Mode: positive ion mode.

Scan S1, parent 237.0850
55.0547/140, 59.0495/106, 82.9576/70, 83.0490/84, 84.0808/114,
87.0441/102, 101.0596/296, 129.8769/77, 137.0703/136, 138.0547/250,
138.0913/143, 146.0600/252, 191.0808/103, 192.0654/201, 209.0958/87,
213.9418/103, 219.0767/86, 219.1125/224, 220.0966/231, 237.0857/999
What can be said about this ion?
Mass differences fit CH2O2 to 191.0808. Small ions: 138.0913 C8H12NO+, 138.0547 C7H8NO2+, 101.0596 C5H9O2+, 87.0441 C4H7O2+, 84.0808 C5H10N+, 83.0490 C5H7O+, 59.0495 C3H7O+. RT 0.4 min.

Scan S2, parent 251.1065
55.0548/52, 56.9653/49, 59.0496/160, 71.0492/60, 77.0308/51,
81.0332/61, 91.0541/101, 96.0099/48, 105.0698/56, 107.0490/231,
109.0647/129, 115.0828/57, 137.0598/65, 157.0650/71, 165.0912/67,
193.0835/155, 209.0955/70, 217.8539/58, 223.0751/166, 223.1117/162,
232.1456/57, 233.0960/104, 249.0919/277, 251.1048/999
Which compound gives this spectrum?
Mass differences fit H2O to 233.0960, CO to 223.1117, C2H4 to 223.0751, C2H2O to 209.0955. Small ions: 107.0490 C7H7O+, 105.0698 C8H9+, 91.0541 C7H7+, 81.0332 C5H5O+, 71.0492 C4H7O+, 59.0496 C3H7O+. RT 2.9 min.

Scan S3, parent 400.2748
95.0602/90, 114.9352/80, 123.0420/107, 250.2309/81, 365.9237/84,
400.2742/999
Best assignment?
Best ion formula, uncertain: C20H40NaO6+. What was isolated is the M+1 isotope of that ion. RT 3.8 min.

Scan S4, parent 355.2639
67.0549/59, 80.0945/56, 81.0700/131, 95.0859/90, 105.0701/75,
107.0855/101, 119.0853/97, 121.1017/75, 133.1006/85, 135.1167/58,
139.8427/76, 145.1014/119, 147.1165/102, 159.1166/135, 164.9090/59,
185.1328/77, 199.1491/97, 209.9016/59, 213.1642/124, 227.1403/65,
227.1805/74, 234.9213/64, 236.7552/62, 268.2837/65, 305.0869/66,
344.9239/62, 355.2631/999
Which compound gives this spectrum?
Best ion formula, uncertain: C24H35O2+. A better scan would help confirm this. Confidence 0.88. RT 4.9 min.
Peaks: 67.0549 = C5H7+; 81.0700 = C6H9+; 95.0859 = C7H11+; 105.0701 = C8H9+; 107.0855 = C8H11+; 119.0853 = C9H11+; 121.1017 = C9H13+; 133.1006 = C10H13+; 135.1167 = C10H15+; 145.1014 = C11H13+; 147.1165 = C11H15+; 159.1166 = C12H15+; 185.1328 = C14H17+; 199.1491 = C15H19+; 213.1642 = C16H21+; 355.2631 = C24H35O2+ precursor
Structure candidates for C24H38O4 [M+H-2H2O]+, most likely first: Apocholic acid, CC(CCC(=O)O)C1CCC2=C3CCC4CC(O)CCC4(C)C3CC(O)C21C, p=0.27; CC(CCC(=O)O)C1CCC2C3C(O)CC4CCC=CC4(C)C3CC(O)C12C, p=0.09; other, p=0.64

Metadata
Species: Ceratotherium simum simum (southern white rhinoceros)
Acquired on: Q Exactive
Study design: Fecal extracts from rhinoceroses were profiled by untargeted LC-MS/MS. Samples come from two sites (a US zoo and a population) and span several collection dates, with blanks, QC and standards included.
Health: healthy
Sex: female
Extract: methanol-water (1:1)
Method: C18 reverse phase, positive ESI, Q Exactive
Material: feces
Setting: zoo
Latitude and longitude as deposited: 32.88 N, 117.23 W
Title: SD Zoo - Rhino fecal samples 2019
Tags: Rhino, fecal
